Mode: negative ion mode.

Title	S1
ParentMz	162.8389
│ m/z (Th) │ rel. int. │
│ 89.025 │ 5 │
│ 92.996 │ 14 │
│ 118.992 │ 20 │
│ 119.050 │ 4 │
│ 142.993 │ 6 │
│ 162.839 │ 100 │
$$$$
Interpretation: Not annotated. It comes off at 3.6 min. CE 57.

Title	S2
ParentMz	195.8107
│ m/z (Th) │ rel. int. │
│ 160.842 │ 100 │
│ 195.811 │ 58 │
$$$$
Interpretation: Likely inorganic or metal-containing ion. Estimated probability 0.80. It comes off at 3.6 min. CE 57.

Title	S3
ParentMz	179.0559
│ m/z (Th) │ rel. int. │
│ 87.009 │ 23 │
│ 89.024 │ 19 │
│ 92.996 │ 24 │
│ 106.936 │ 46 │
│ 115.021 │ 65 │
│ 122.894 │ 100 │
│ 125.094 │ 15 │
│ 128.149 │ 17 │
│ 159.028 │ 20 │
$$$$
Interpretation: Ion formula probably C6H11O6-. Some main peaks are unassigned, so the spectrum may be mixed. It comes off at 3.6 min. CE 57.

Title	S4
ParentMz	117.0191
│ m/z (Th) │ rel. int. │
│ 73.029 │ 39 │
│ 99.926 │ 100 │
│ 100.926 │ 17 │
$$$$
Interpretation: Ion formula probably C4H5O4-. A better scan would help confirm this. The spectrum may be mixed. It comes off at 3.6 min. CE 57.

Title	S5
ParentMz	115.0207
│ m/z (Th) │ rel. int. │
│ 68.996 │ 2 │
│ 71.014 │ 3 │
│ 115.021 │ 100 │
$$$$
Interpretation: Likely inorganic or metal-containing ion. A better scan would help confirm this. Estimated probability 0.78. It comes off at 3.6 min. CE 57.

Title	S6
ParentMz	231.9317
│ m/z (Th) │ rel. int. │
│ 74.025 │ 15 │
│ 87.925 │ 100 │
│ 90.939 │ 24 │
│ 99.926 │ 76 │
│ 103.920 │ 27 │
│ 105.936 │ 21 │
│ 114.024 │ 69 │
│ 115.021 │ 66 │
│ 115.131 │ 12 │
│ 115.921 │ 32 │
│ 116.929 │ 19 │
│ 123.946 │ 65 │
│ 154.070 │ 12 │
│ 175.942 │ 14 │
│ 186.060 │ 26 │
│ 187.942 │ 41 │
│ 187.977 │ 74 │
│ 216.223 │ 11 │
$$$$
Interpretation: Likely inorganic or metal-containing ion. Estimated probability 0.80. The spectrum may be mixed. It comes off at 3.6 min. CE 57.

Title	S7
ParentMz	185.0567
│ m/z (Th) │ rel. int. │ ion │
│ 57.035 │ 9 │ C3H5O- (C4H4N2O3 lost) │
│ 71.025 │ 9 │ C2H3N2O- (C5H6O3 lost) │
│ 74.025 │ 83 │ C2H4NO2- (C5H5NO2 lost) │
│ 84.045 │ 12 │ C4H6NO- (C3H3NO3 lost) │
│ 99.056 │ 11 │ C4H7N2O- (C3H2O3 lost) │
│ 100.004 │ 36 │ C3H2NO3- (C4H7NO lost) │
│ 114.024 │ 100 │  │
│ 144.991 │ 4 │  │
│ 185.057 │ 10 │ precursor │
$$$$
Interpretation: Composition C7H9N2O4-; not identified further. Likely class: Carboxylic acids and derivatives. May be an in-source fragment. Estimated probability 1.00. It comes off at 3.6 min. CE 57.

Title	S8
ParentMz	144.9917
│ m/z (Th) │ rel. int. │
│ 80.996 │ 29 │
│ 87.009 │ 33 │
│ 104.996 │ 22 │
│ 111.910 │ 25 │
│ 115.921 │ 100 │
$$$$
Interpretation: Ion formula probably C3HF4O2-. A better scan would help confirm this. Some main peaks are unassigned, so the spectrum may be mixed. The spectrum may be mixed. It comes off at 3.6 min. CE 57.

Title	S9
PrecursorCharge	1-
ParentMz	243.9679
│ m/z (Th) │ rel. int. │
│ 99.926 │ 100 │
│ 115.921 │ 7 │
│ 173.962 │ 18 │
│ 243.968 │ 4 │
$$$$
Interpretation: Likely inorganic or metal-containing ion. Estimated probability 0.80. It comes off at 3.6 min. CE 57.

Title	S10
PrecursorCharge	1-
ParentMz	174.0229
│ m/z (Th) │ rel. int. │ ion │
│ 57.034 │ 10 │ C3H5O- (C3H3NO2S lost) │
│ 60.023 │ 9 │  │
│ 61.988 │ 66 │  │
│ 82.030 │ 23 │ C4H4NO- (C2H4O2S lost) │
│ 84.045 │ 20 │ C4H6NO- (C2H2O2S lost) │
│ 112.040 │ 43 │ C5H6NO2- (CH2OS lost) │
│ 128.035 │ 40 │ C5H6NO3- (CH2S lost) │
│ 130.033 │ 100 │ C5H8NOS- (CO2 lost) │
│ 146.028 │ 15 │ C5H8NO2S- (CO lost) │
$$$$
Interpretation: Composition C6H8NO3S-; not identified further. A better scan would help confirm this. Estimated probability 0.96. It comes off at 3.6 min. CE 57.

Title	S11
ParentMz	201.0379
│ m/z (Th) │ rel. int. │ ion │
│ 89.024 │ 100 │ C3H5O3- (C3H5NaO3 lost) │
│ 201.037 │ 6 │ precursor │
$$$$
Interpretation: Ion formula probably C6H10NaO6-. Another ion of the same compound would help confirm this. Estimated probability 0.80. It comes off at 3.6 min. CE 57.

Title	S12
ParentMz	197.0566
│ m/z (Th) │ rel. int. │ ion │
│ 109.041 │ 29 │ C5H5N2O- (C3H4O3 lost) │
│ 153.067 │ 100 │ C7H9N2O2- (CO2 lost) │
│ 160.842 │ 20 │  │
│ 162.839 │ 56 │  │
│ 197.056 │ 11 │ precursor │
$$$$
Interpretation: Ion formula probably C8H9N2O4-. Estimated probability 0.75. It comes off at 3.6 min. CE 57.

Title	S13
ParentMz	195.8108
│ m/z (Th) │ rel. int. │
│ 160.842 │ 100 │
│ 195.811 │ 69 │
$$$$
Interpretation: Likely inorganic or metal-containing ion. A better scan would help confirm this. Estimated probability 0.78. It comes off at 3.6 min. CE 57.

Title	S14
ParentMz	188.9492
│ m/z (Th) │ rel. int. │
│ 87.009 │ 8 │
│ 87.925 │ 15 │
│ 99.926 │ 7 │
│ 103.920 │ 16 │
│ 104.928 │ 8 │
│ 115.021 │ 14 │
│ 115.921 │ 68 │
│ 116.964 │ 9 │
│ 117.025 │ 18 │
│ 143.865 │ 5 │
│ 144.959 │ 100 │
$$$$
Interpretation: Likely inorganic or metal-containing ion. Estimated probability 0.80. It comes off at 3.6 min. CE 57.

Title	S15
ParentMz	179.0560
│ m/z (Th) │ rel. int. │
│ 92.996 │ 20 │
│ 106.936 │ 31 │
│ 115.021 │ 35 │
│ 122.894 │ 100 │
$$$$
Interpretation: Ion formula probably C6H11O6-. Some main peaks are unassigned, so the spectrum may be mixed. It comes off at 3.6 min. CE 57.

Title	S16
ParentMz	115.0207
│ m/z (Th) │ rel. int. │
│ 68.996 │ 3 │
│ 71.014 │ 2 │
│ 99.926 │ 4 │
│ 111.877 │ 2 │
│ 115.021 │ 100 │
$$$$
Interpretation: Likely inorganic or metal-containing ion. A better scan would help confirm this. Estimated probability 0.78. It comes off at 3.6 min. CE 57.

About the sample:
Organism: Homo sapiens
MS platform: Thermo Q Exactive HF hybrid Orbitrap
Strain: A549
Treatment: mock infection (DMEM only)
Time: 4 days
Material: A549 cells
Run details: genotype: Human
Title: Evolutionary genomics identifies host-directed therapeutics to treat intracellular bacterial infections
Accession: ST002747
